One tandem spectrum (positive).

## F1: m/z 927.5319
+++, > 40 % at m/z 255.2106 [C19H27+] 273.2213 [C19H29O+].
++, 10–40 % at m/z 101.0965 [C6H13O+] 231.0499 [C9H11O7+] 249.0608 [C9H13O8+] 621.3627 [C34H53O10+].
+, ≤ 10 % at m/z 83.0862 [C6H11+] 115.0757 [C6H11O2+] 399.3258 [C27H43O2+] 603.3527 [C34H51O9+].
What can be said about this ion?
Likely CC1OC(OC2C(OC3C(OC4CCC5(C)C(CCC6(C)C5CC=C5C7CC(C)(C)CC(O)C7(C)CCC56C)C4(C)C)OC(C(=O)O)C(O)C3O)OC(CO)C(O)C2O)C(O)C(O)C1O or a close isomer (C48H78O17, [M+H]+). This scan alone may not settle the call. tR 6.8 min.
Structure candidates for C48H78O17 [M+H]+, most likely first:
CC1OC(OC2C(OC3C(OC4CCC5(C)C(CCC6(C)C5CC=C5C7CC(C)(C)CC(O)C7(C)CCC56C)C4(C)C)OC(C(=O)O)C(O)C3O)OC(CO)C(O)C2O)C(O)C(O)C1O: 0.19
other: 0.81

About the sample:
Source: Cordyline fruticosa
Mass spectrometer: Orbitrap Fusion
Material: leaf
Setting: botanical garden, adult live plants
Title: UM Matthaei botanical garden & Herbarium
